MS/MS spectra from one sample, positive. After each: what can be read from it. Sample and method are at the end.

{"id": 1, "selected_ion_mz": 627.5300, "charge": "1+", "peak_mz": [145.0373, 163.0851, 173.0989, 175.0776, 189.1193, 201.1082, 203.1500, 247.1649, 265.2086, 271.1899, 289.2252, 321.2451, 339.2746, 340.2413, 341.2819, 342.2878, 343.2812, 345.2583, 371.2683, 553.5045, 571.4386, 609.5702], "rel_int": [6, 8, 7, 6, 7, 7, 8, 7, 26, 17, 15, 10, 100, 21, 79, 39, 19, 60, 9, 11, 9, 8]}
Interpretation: The ion is C41H71O4+. A better scan would help confirm this. Observed at 1524 s.

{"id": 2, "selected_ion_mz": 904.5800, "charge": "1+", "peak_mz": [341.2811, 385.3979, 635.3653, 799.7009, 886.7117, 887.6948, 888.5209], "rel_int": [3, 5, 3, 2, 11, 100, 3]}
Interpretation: Tentative composition C47H87NO13P+. A better scan would help confirm this. Much of the strong signal is not assigned to this ion. Observed at 1525 s.

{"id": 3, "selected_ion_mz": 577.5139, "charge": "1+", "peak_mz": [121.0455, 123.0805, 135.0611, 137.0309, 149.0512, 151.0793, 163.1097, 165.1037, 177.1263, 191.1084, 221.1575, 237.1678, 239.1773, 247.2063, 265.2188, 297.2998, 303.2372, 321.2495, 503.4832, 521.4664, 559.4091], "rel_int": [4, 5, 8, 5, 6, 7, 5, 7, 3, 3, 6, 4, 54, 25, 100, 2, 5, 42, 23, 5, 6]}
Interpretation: The ion is C37H69O4+. A better scan would help confirm this. Observed at 1529 s.

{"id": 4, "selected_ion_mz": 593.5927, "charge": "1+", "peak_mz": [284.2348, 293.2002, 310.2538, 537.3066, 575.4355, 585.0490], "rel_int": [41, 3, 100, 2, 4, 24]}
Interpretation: The ion is C38H77N2O2+. A better scan would help confirm this. Observed at 1530 s.

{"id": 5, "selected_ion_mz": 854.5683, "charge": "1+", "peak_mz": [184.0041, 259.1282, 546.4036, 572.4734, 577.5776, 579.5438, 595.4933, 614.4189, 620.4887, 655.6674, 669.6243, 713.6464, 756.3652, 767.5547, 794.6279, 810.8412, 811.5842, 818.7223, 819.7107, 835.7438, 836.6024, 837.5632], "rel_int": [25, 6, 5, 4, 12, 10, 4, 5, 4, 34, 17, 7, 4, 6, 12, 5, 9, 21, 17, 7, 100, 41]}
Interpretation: Tentative composition C43H85NO13P+. A better scan would help confirm this. Much of the strong signal is not assigned to this ion. Observed at 1531 s.

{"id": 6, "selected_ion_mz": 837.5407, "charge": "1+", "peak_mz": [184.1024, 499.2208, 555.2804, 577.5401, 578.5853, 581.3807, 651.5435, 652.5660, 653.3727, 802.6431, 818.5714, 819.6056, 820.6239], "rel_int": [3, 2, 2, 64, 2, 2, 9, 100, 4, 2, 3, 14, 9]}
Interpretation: Tentative composition C43H82O13P+. This ion alone may not settle the call. Observed at 1533 s.

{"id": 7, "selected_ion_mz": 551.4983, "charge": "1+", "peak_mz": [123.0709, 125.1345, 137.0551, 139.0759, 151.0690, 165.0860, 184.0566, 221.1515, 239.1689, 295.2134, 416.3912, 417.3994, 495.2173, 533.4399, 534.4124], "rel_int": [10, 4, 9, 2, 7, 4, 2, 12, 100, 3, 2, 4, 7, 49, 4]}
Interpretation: The ion is C35H67O4+. A better scan would help confirm this. Observed at 1534 s.

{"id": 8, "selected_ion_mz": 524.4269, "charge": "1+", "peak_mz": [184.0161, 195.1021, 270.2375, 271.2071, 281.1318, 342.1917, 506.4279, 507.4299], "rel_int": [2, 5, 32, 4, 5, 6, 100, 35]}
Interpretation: The ion is C31H58NO5+. A better scan would help confirm this. Observed at 1538 s.

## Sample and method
Species: Homo sapiens
Instrument: LTQ Orbitrap Velos
Preparation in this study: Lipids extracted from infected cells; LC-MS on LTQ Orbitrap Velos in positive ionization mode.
Sample metadata: material: cells; strain: 2B4; dose: MOI 5; method: lipidomics, positive ionization, LTQ Orbitrap Velos; time: 72 h post-infection; treatment: mock infection
Data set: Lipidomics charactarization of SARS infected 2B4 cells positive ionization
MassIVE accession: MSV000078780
